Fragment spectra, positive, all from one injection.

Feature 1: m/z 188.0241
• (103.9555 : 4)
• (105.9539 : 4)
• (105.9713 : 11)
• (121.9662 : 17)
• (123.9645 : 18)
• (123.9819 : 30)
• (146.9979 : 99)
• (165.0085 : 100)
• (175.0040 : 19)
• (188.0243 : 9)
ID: Probably not a sample metabolite as such: iron adduct ion, FeC5H12N2O2+. Retention 13.0 min.

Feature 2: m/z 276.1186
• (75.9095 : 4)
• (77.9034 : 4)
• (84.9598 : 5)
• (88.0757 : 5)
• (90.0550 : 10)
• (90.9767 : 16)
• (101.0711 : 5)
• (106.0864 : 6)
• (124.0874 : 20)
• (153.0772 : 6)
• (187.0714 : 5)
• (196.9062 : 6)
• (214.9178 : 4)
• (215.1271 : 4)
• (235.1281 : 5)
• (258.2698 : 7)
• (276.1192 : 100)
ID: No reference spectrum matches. No confident formula. By mass alone: 153.0772 C6H9N4O+, 124.0874 C6H10N3+, 106.0864 C4H12NO2+, 101.0711 C4H9N2O+, 90.0550 C3H8NO2+, 88.0757 C4H10NO+. Retention 13.0 min.

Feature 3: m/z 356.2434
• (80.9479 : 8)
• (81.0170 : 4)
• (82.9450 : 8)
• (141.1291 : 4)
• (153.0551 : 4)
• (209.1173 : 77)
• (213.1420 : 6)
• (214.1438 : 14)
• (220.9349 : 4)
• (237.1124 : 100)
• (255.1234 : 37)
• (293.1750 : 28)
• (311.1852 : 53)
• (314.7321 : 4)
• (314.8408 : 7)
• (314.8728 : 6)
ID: Likely formula C19H30O5 ([M+NH4]+, ion C19H34NO5+). Retention 9.2 min.
Assigned peaks: 311.1852: C17H27O5+ (loss of C2H7N) | 293.1750: C17H25O4+ (loss of C2H9NO) | 255.1234: C13H19O5+ (loss of C6H15N) | 214.1438: C11H20NO3+ (loss of C8H14O2) | 209.1173: C12H17O3+ (loss of C7H17NO2) | 153.0551: C8H9O3+

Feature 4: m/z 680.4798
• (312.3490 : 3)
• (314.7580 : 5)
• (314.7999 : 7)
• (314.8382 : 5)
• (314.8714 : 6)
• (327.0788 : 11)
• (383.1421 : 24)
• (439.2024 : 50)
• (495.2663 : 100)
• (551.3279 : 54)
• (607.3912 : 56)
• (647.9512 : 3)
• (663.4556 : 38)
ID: [M+NH4]+ of C42H63O4P, probably Tris(2,4-di-tert-butylphenyl)phosphate, CC(C)(C)c1ccc(OP(=O)(Oc2ccc(C(C)(C)C)cc2C(C)(C)C)Oc2ccc(C(C)(C)C)cc2C(C)(C)C)c(C(C)(C)C)c1. Class: Organic phosphoric acids and derivatives. Retention 11.8 min.
Assigned peaks: 663.4556: C42H64O4P+ (loss of NH3) | 607.3912: C38H56O4P+ (loss of C4H11N) | 551.3279: C34H48O4P+ (loss of C8H19N) | 495.2663: C30H40O4P+ (loss of C12H27N) | 383.1421: C22H24O4P+ | 327.0788: C18H16O4P+
Candidates for C42H63O4P [M+NH4]+, with the chance of each: 83% Tris(2,4-di-tert-butylphenyl)phosphate, CC(C)(C)c1ccc(OP(=O)(Oc2ccc(C(C)(C)C)cc2C(C)(C)C)Oc2ccc(C(C)(C)C)cc2C(C)(C)C)c(C(C)(C)C)c1 | 17% something else

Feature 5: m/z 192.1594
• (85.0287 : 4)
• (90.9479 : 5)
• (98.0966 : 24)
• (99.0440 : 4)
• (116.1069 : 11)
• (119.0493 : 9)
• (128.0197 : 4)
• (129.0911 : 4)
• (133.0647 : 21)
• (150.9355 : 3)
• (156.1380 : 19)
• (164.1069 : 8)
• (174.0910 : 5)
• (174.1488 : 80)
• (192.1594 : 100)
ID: [M+H]+ of C9H21NO3, probably Triisopropanolamine, CC(O)CN(CC(C)O)CC(C)O. Class: Organonitrogen compounds. Retention 0.7 min.
Assigned peaks: 192.1594: precursor | 174.1488: C9H20NO2+ (loss of H2O) | 156.1380: C9H18NO+ (loss of 2 H2O) | 129.0911: C7H13O2+ (loss of C2H9NO) | 116.1069: C6H14NO+ (loss of C3H8O2) | 99.0440: C5H7O2+ (loss of C4H15NO) | 98.0966: C6H12N+ (loss of C3H10O3) | 85.0287: C4H5O2+ (loss of C5H17NO)
Candidates for C9H21NO3 [M+H]+, with the chance of each: 87% Triisopropanolamine, CC(O)CN(CC(C)O)CC(C)O | 13% something else

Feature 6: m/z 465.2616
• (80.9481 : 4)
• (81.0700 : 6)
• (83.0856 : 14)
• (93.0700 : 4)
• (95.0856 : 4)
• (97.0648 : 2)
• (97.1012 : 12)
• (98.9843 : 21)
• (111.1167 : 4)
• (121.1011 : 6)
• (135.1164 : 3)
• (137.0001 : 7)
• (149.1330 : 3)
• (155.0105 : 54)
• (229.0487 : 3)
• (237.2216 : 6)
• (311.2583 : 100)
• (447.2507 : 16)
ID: Tentatively the lipid LPG 16:1 (C22H43O9P, [M+H-H2O]+). Retention 9.1 min.
Assigned peaks: 447.2507: C22H40O7P+ (loss of H2O) | 311.2583: C19H35O3+ (loss of C3H7O5P) | 237.2216: C16H29O+ | 155.0105: C3H8O5P+ | 137.0001: C3H6O4P+ | 121.1011: C9H13+ | 98.9843: H4O4P+ | 97.1012: C7H13+ | 95.0856: C7H11+ | 93.0700: C7H9+ | 83.0856: C6H11+ | 81.0700: C6H9+

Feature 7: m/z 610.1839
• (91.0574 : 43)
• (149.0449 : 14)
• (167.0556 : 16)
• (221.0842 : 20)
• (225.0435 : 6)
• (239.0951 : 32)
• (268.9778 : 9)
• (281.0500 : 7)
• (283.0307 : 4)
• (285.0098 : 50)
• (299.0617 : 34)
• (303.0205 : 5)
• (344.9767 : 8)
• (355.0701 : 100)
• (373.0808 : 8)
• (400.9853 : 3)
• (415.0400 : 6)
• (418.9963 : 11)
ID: Reads as siloxane background ion. Retention 11.1 min.

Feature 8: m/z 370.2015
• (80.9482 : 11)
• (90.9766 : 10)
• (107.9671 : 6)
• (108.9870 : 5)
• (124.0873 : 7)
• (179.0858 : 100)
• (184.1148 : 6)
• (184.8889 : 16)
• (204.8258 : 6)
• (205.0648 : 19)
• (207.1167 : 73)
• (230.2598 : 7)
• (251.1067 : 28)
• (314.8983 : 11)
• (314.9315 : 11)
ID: Ion formula probably C22H28NO4+. Another ion of the same compound would help confirm this. Retention 10.2 min.
Assigned peaks: 251.1067: C17H15O2+ (loss of C5H13NO2) | 207.1167: C16H15+ (loss of C6H13NO4) | 179.0858: C14H11+ (loss of C8H17NO4)

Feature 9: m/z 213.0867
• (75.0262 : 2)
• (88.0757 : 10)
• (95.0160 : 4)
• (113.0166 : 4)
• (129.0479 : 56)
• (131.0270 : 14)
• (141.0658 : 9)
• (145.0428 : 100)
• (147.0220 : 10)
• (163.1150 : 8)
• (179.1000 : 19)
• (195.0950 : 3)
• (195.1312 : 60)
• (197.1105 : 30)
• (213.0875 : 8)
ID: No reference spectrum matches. No confident formula. Losses from the precursor: H2S to 179.1000. By mass alone: 141.0658 C6H9N2O2+, 88.0757 C4H10NO+. Retention 13.0 min.

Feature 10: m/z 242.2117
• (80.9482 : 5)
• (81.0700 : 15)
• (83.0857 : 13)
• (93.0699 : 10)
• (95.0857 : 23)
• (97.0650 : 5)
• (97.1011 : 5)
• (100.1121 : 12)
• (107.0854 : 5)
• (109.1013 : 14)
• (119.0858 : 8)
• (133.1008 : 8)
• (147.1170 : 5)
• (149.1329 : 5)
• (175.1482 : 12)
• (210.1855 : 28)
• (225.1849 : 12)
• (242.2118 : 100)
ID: Tentatively methyl (Z)-13-aminotridec-8-enoate, COC(=O)CCCCCCC=CCCCCN or a related isomer (C14H27NO2, [M+H]+). Retention 9.2 min.
Assigned peaks: 242.2118: precursor | 225.1849: C14H25O2+ (loss of NH3) | 210.1855: C13H24NO+ (loss of CH4O) | 175.1482: C13H19+ (loss of CH9NO2) | 149.1329: C11H17+ (loss of C3H11NO2) | 147.1170: C11H15+ (loss of C3H13NO2) | 133.1008: C10H13+ (loss of C4H15NO2) | 119.0858: C9H11+ (loss of C5H17NO2) | 109.1013: C8H13+ (loss of C6H15NO2) | 107.0854: C8H11+ (loss of C6H17NO2) | 100.1121: C6H14N+ (loss of C8H14O2) | 97.1011: C7H13+ (loss of C7H15NO2) | 97.0650: C6H9O+ (loss of C8H19NO) | 95.0857: C7H11+ (loss of C7H17NO2) | 93.0699: C7H9+ (loss of C7H19NO2) | 83.0857: C6H11+ (loss of C8H17NO2) | 81.0700: C6H9+ (loss of C8H19NO2)
Candidates for C14H27NO2 [M+H]+, with the chance of each: 53% methyl (Z)-13-aminotridec-8-enoate, COC(=O)CCCCCCC=CCCCCN | 47% something else

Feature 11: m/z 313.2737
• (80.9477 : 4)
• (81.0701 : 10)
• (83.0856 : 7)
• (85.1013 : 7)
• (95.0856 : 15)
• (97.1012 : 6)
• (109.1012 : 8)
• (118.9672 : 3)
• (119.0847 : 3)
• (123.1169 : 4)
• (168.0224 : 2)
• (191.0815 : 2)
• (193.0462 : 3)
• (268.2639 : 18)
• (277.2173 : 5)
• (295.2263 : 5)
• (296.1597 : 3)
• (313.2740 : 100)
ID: The ion is C19H37O3+. Retention 9.8 min.
Assigned peaks: 313.2740: precursor | 123.1169: C9H15+ (loss of C10H22O3) | 119.0847: C9H11+ (loss of C10H26O3) | 109.1012: C8H13+ | 97.1012: C7H13+ | 95.0856: C7H11+ | 85.1013: C6H13+ | 83.0856: C6H11+ | 81.0701: C6H9+

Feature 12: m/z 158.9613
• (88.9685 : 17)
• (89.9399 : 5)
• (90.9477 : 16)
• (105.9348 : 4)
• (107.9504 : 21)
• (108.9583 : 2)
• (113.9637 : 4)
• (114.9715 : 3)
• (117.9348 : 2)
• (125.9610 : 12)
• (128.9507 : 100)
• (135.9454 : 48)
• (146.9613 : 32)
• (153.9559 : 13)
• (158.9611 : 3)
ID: Reads as inorganic or metal-containing ion. Retention 13.5 min.

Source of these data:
MS platform: Q Exactive
Study design: Cultures of the diatom Pseudo-nitzschia cuspidata treated with jasmonic acid were analysed by LC-MS on a Q Exactive, alongside domoic acid and related standards, blanks and QC runs.
Method: Q Exactive
Run type: blank
Dataset: 220420 PcuspJA EnvMetabOrbi
